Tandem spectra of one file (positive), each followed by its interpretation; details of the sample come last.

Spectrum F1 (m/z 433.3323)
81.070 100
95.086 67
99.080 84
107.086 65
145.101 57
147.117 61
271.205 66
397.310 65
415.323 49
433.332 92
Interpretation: Losses from the precursor: H2O to 415.323, 2 H2O to 397.310. Fragments with one fitting formula: 147.117 C11H15+, 145.101 C11H13+, 107.086 C8H11+, 95.086 C7H11+, 81.070 C6H9+. It comes off at 213 s.

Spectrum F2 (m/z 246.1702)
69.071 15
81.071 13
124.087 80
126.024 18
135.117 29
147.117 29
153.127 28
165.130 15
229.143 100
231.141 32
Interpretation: A weak lead: FA 12:2;O2, C12H20O4, [M+NH4]+. It comes off at 214 s.
Peak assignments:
229.143 = C12H21O4+ (NH3 lost)
153.127 = C10H17O+ (C2H7NO3 lost)
147.117 = C11H15+ (CH9NO4 lost)
135.117 = C10H15+
81.071 = C6H9+
69.071 = C5H9+

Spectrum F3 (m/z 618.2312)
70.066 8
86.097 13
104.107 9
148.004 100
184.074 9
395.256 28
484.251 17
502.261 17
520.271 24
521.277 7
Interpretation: Tentatively 3-Sulfocholyltaurine, CC(CCC(=O)NCCS(=O)(=O)O)C1CCC2C3C(O)CC4CC(OS(=O)(=O)O)CCC4(C)C3CC(O)C12C or a related isomer (C26H45NO10S2, [M+Na]+). Likely class: Steroids and steroid derivatives. It comes off at 216 s.
Peak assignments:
520.271 = C26H43NNaO6S+ (H2O4S lost)
184.074 = C10H11NNaO+
104.107 = C5H14NO+
86.097 = C5H12N+
70.066 = C4H8N+
Chance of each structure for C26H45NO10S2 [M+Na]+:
3-Sulfocholyltaurine, CC(CCC(=O)NCCS(=O)(=O)O)C1CCC2C3C(O)CC4CC(OS(=O)(=O)O)CCC4(C)C3CC(O)C12C, p=13%
CC(CCC(=O)NCCS(=O)(=O)O)C1CCC2C3C(OS(=O)(=O)O)CC4CC(O)CCC4(C)C3CC(O)C12C, p=9%
CC(CCC(=O)NCCS(=O)(=O)O)C1CCC2C3C(OS(=O)(=O)O)C(O)C4CC(O)CCC4(C)C3CCC12C, p=7%
something else, p=71%

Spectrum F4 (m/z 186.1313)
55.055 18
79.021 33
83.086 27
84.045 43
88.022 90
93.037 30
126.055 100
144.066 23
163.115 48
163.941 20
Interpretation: Best ion formula, uncertain: C10H20NS+. Much of the strong signal is not assigned to this ion. It comes off at 216 s.

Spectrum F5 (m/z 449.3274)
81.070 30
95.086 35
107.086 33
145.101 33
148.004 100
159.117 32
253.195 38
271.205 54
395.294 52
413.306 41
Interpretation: Losses from the precursor: 2 H2O to 413.306, 3 H2O to 395.294. Fragments with one fitting formula: 159.117 C12H15+, 145.101 C11H13+, 107.086 C8H11+, 95.086 C7H11+, 81.070 C6H9+. It comes off at 217 s.

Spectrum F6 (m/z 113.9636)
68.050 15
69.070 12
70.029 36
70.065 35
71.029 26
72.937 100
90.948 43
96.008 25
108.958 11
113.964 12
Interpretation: Probably not a sample metabolite as such: iron adduct ion, FeC2H4NO+. It comes off at 217 s.

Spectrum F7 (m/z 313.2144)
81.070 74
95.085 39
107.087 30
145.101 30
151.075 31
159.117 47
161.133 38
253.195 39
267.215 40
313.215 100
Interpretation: Losses from the precursor: C2H4O2 to 253.195. Fragments with one fitting formula: 161.133 C12H17+, 159.117 C12H15+, 145.101 C11H13+, 107.087 C8H11+, 95.085 C7H11+, 81.070 C6H9+. It comes off at 219 s.

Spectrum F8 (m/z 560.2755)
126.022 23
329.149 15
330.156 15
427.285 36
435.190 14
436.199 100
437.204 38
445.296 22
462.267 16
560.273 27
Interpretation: No annotation. It comes off at 219 s.

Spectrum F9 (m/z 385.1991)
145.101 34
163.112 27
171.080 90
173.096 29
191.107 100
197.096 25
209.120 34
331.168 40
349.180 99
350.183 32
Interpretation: Losses from the precursor: 2 H2O to 349.180, 3 H2O to 331.168. Fragments with one fitting formula: 145.101 C11H13+. It comes off at 219 s.

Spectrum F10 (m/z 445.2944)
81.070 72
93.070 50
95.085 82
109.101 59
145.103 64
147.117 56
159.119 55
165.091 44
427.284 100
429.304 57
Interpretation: Losses from the precursor: H2O to 427.284. Fragments with one fitting formula: 147.117 C11H15+, 109.101 C8H13+, 95.085 C7H11+, 93.070 C7H9+, 81.070 C6H9+. It comes off at 220 s.

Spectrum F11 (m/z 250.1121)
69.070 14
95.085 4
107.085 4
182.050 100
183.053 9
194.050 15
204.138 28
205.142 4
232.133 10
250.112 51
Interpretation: [M+H]+ of C11H15N5S; best candidate, uncertain: N-(3-methylbut-2-enyl)-2-methylsulfanyl-7H-purin-6-amine, CSc1nc(NCC=C(C)C)c2[nH]cnc2n1. Likely class: Imidazopyrimidines. It comes off at 221 s.
Peak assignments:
250.112 = C11H16N5S+ precursor
194.050 = C7H8N5S+ (C4H8 lost)
182.050 = C6H8N5S+ (C5H8 lost)
69.070 = C5H9+
Chance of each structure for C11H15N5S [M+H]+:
N-(3-methylbut-2-enyl)-2-methylsulfanyl-7H-purin-6-amine, CSc1nc(NCC=C(C)C)c2[nH]cnc2n1, p=68%
something else, p=32%

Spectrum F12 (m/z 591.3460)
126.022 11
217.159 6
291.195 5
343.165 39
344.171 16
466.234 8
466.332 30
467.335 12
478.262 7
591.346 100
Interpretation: Not annotated. It comes off at 221 s.

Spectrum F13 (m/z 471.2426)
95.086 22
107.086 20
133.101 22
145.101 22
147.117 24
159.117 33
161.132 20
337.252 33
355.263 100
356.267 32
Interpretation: Best ion formula, uncertain: C24H39O7S+. Likely class: Steroids and steroid derivatives. It comes off at 222 s.
Peak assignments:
161.132 = C12H17+
159.117 = C12H15+
147.117 = C11H15+
145.101 = C11H13+
133.101 = C10H13+
107.086 = C8H11+
95.086 = C7H11+

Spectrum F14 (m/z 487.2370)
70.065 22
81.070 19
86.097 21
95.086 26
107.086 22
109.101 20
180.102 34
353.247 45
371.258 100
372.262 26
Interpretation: Fragments with one fitting formula: 109.101 C8H13+, 107.086 C8H11+, 95.086 C7H11+, 86.097 C5H12N+, 81.070 C6H9+, 70.065 C4H8N+. Commonly read as 86.097 (leucine or isoleucine immonium), 70.065 (proline immonium), though other structures fit. It comes off at 222 s.

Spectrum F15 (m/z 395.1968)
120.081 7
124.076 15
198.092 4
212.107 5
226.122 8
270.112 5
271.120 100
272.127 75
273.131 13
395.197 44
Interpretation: Best ion formula, uncertain: C23H27N2O4+. It comes off at 222 s.
Peak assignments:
395.197 = C23H27N2O4+ precursor
272.127 = C16H18NO3+
270.112 = C16H16NO3+
226.122 = C15H16NO+
212.107 = C14H14NO+
198.092 = C13H12NO+
124.076 = C7H10NO+
120.081 = C8H10N+

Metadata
Organism or sample type: Mus musculus
Instrument: Q-Exactive
Preparation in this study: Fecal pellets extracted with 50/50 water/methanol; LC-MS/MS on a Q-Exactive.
Run details: setting: In chamber; time: collection 7; extract: 50/50 water/methanol; dose: 4 weeks; medium: high-fat diet; cage: 9; latitude and longitude as deposited: 32.84 N, 117.26 W; genotype: LDLR knockout; material: feces; treatment: intermittent hypoxia (IHH)
Data set: Mouse Fecal Metabolites
Repository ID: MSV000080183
